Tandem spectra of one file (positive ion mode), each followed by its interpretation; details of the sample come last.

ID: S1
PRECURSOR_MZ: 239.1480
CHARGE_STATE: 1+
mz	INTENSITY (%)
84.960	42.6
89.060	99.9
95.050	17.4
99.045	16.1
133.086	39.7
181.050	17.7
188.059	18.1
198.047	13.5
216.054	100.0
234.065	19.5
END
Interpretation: Ion formula C10H23O6+; adduct and structure open. Eluted at 1.1 min.

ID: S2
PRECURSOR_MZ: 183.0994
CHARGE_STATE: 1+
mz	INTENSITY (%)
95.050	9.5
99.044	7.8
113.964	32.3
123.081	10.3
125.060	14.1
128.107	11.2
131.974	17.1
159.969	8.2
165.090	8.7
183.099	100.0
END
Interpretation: By mass alone: 125.060 C7H9O2+. Eluted at 1.1 min.

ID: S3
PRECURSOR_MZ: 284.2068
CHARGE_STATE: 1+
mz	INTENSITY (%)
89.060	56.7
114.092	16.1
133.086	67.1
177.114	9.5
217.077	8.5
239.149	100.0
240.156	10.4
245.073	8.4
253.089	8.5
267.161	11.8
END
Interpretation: C12H30NO6+; most likely C12H26O6 as [M+NH4]+. No structure assigned. A better scan would help confirm this. Eluted at 1.1 min.
Possible structures for C12H26O6 [M+NH4]+ (probability): 3,6,9,12,15-Pentaoxaheptadecan-1-ol, CCOCCOCCOCCOCCOCCO, p=0.49 | not listed, p=0.51
Assigned peaks: 89.060 C4H9O2+ | 239.149 C10H23O6+ (loss of C2H7N)

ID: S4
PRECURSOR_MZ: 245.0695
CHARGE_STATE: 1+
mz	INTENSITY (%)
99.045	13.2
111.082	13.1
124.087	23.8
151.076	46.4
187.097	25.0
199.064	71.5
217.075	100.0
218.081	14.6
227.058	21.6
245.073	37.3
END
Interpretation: Reads as metal adduct ion. A better scan would help confirm this. Eluted at 1.1 min.

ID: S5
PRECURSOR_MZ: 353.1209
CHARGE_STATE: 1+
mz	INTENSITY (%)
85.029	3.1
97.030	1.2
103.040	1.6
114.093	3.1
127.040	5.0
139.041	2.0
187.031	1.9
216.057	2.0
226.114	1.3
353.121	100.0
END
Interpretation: Ion formula C15H22NaO8+; adduct and structure open. Another ion of the same compound would help confirm this. Eluted at 1.1 min.

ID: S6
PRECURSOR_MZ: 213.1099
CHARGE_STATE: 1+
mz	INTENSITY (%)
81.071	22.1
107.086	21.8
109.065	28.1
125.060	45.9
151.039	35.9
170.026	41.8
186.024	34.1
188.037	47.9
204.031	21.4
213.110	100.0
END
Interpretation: Ion formula probably C9H18NaO4+. Eluted at 1.1 min.

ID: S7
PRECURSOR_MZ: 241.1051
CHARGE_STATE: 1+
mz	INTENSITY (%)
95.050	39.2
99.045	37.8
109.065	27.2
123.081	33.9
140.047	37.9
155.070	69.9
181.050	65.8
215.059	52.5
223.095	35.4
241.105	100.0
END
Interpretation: Losses from the precursor: H2O to 223.095. By mass alone: 99.045 C5H7O2+. Eluted at 1.1 min.

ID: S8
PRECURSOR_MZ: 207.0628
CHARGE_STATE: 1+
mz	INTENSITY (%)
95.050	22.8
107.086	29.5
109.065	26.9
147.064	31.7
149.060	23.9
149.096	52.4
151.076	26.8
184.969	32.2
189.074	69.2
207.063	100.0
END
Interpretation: Ion formula C9H12NaO4+; adduct and structure open. Another ion of the same compound would help confirm this. Eluted at 1.1 min.

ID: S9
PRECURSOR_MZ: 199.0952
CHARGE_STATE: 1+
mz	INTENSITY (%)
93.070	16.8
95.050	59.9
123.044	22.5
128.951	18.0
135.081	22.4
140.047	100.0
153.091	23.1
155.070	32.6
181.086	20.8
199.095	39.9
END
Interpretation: Losses from the precursor: H2O to 181.086, CH2O2 to 153.091. By mass alone: 123.044 C7H7O2+, 95.050 C6H7O+, 93.070 C7H9+. Eluted at 1.1 min.

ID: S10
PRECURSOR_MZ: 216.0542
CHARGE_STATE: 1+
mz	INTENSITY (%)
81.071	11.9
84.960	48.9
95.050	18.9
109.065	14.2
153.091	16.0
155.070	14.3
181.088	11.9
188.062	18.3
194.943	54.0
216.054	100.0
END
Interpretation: By mass alone: 155.070 C8H11O3+, 109.065 C7H9O+, 95.050 C6H7O+. Eluted at 1.1 min.

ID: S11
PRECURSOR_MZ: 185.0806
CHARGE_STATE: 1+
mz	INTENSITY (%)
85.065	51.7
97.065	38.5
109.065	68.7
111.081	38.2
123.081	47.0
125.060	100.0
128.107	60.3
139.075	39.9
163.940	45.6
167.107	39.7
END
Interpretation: C9H13O4+; most likely C9H12O4 as [M+H]+. No structure assigned. Eluted at 1.1 min.
Assigned peaks: 85.065 C5H9O+ | 97.065 C6H9O+ (loss of C3H4O3) | 109.065 C7H9O+ (loss of C2H4O3) | 111.081 C7H11O+ (loss of C2H2O3) | 125.060 C7H9O2+ (loss of C2H4O2) | 139.075 C8H11O2+ (loss of CH2O2)

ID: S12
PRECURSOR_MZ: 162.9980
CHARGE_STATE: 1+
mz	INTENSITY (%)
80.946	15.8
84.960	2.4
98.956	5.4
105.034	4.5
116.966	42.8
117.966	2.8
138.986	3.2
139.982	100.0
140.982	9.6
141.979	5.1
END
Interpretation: Reads as inorganic or metal-containing ion. Eluted at 1.2 min.

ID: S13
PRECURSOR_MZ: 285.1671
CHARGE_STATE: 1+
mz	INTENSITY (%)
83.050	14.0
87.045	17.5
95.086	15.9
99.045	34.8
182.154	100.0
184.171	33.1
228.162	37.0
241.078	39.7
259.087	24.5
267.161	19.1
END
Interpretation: By mass alone: 95.086 C7H11+. Eluted at 1.2 min.

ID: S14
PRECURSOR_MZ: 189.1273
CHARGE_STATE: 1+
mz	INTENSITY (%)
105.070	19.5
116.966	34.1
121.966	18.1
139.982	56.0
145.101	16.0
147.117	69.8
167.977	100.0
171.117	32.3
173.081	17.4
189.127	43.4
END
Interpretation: Ion formula C13H17O+; adduct and structure open. Some main peaks are unassigned, so the spectrum may be mixed. Eluted at 1.2 min.

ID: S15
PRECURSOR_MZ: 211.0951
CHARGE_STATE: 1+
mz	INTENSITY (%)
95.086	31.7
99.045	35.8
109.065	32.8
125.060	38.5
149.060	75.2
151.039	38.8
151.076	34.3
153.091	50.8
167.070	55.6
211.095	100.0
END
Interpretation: Ion formula probably C9H16NaO4+. This spectrum alone may not be enough to confirm it. Eluted at 1.2 min.

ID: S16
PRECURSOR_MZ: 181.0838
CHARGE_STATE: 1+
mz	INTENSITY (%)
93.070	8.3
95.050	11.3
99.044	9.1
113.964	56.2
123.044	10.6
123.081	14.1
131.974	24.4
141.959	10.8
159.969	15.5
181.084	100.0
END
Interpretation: Ion formula probably C8H14NaO3+. This spectrum alone may not be enough to confirm it. Eluted at 1.2 min.

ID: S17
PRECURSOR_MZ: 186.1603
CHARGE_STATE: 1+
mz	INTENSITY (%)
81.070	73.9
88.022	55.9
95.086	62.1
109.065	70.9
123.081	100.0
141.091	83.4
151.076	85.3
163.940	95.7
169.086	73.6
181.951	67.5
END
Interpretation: By mass alone: 95.086 C7H11+, 81.070 C6H9+. Eluted at 1.2 min.

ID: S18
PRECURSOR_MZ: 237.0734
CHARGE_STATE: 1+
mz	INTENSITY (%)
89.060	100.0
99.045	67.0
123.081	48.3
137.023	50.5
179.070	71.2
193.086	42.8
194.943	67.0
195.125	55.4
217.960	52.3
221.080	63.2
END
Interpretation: Ion formula C10H14NaO5+; adduct and structure open. Another ion of the same compound would help confirm this. Eluted at 1.2 min.

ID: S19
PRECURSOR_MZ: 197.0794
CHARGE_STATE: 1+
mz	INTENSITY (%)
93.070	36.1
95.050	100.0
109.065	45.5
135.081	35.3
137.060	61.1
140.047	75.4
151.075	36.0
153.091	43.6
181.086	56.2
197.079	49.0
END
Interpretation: Ion formula probably C8H14NaO4+. This spectrum alone may not be enough to confirm it. Eluted at 1.3 min.
Assigned peaks: 93.070 C7H9+ | 95.050 C6H7O+ | 109.065 C7H9O+ (loss of CH5NaO3) | 137.060 C8H9O2+ (loss of H5NaO2) | 197.079 C8H14NaO4+ precursor

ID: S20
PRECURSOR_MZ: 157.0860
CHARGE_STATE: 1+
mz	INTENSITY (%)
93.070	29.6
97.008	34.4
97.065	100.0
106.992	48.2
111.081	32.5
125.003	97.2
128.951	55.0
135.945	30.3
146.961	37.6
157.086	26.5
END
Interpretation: C8H13O3+; most likely C8H12O3 as [M+H]+. No structure assigned. Some main peaks are unassigned, so the spectrum may be mixed. Eluted at 1.3 min.

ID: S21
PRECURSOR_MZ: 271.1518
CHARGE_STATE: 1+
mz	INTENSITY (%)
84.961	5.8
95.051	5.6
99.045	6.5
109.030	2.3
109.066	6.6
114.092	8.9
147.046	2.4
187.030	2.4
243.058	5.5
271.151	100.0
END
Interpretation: By mass alone: 114.092 C6H12NO+. Eluted at 1.3 min.

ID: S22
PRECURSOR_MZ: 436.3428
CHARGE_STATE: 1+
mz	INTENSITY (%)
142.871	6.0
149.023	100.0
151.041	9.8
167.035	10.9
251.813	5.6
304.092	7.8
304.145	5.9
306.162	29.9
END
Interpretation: Ion formula probably C26H46NO4+. A better scan would help confirm this. Eluted at 1.3 min.
Possible structures for C26H42O4 [M+NH4]+ (probability): Dinonyl phthalate, CCCCCCCCCOC(=O)c1ccccc1C(=O)OCCCCCCCCC, p=0.16 | Octyl decyl phthalate, CCCCCCCCCCOC(=O)c1ccccc1C(=O)OCCCCCCCC, p=0.06 | bis(2-ethylheptyl) benzene-1,2-dicarboxylate, CCCCCC(CC)COC(=O)c1ccccc1C(=O)OCC(CC)CCCCC, p=0.03 | 2-octadecoxycarbonylbenzoic acid, CCCCCCCCCCCCCCCCCCOC(=O)c1ccccc1C(=O)O, p=0.03 | not listed, p=0.72
Assigned peaks: 149.023 C8H5O3+

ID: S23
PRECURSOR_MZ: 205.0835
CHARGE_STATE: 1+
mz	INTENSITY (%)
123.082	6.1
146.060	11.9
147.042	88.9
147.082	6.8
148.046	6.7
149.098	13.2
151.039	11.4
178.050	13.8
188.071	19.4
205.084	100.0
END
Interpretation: C10H14NaO3+; most likely C10H14O3 as [M+Na]+. No structure assigned. Another ion of the same compound would help confirm this. Eluted at 1.3 min.
Assigned peaks: 147.042 C7H8NaO2+ (loss of C3H6O) | 205.084 C10H14NaO3+ precursor

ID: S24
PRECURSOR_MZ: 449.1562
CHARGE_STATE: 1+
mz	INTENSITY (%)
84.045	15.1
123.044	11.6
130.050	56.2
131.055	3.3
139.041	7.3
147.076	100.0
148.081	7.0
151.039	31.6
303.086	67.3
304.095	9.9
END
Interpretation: C21H25N2O9+; most likely C21H24N2O9 as [M+H]+. No structure assigned. Eluted at 1.3 min.
Possible structures for C21H24N2O9 [M+H]+ (probability): NC(=O)CCC(NCc1c(O)cc(O)c2c1OC(c1ccc(O)c(O)c1)C(O)C2)C(=O)O (in silico), p=0.15 | not listed, p=0.85
Assigned peaks: 84.045 C4H6NO+ | 123.044 C7H7O2+ | 130.050 C5H8NO3+ | 147.076 C5H11N2O3+ | 151.039 C8H7O3+ | 303.086 C16H15O6+

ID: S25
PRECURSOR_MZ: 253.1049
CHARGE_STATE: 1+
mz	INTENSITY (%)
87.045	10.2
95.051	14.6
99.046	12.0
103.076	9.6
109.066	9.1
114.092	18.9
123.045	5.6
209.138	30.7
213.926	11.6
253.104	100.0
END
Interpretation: Ion formula probably C11H18NaO5+. A better scan would help confirm this. Eluted at 1.3 min.

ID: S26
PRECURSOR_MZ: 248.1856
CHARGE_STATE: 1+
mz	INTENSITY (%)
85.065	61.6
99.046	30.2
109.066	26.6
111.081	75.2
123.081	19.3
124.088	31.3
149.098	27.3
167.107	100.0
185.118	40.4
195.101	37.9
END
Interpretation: C12H26NO4+; most likely C12H22O4 as [M+NH4]+. No structure assigned. Eluted at 1.3 min.
Assigned peaks: 85.065 C5H9O+ | 111.081 C7H11O+ | 167.107 C10H15O2+ (loss of C2H11NO2) | 185.118 C10H17O3+ (loss of C2H9NO)

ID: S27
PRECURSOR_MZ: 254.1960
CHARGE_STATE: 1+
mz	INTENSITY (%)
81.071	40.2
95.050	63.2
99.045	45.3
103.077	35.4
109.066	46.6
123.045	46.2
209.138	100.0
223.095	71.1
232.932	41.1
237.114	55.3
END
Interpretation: Ion formula probably C11H28NO5+. A better scan would help confirm this. Eluted at 1.3 min.

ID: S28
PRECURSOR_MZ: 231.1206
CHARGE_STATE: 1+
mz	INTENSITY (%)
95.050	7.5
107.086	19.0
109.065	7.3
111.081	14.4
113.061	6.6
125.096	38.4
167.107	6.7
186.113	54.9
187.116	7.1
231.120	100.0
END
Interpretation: Ion formula C9H20NaO5+; adduct and structure open. Another ion of the same compound would help confirm this. Eluted at 1.3 min.

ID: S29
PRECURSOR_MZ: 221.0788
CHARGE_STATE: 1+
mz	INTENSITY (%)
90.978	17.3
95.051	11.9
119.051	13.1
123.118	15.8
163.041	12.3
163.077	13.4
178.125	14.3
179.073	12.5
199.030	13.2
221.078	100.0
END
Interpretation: Ion formula C10H14NaO4+; adduct and structure open. Another ion of the same compound would help confirm this. Eluted at 1.4 min.

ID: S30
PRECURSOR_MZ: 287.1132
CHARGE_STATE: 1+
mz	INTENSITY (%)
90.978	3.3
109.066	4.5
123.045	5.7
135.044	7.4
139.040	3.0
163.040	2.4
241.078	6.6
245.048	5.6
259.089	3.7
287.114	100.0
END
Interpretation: Ion formula probably C13H19O7+. A better scan would help confirm this. Eluted at 1.4 min.

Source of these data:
Source given for the study: environmental samples
Acquired on: Q Exactive
Study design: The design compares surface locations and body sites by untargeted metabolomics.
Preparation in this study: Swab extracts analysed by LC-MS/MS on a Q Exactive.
Material: car surface swab
Area: passenger
Study: MS Human habitat Group 3
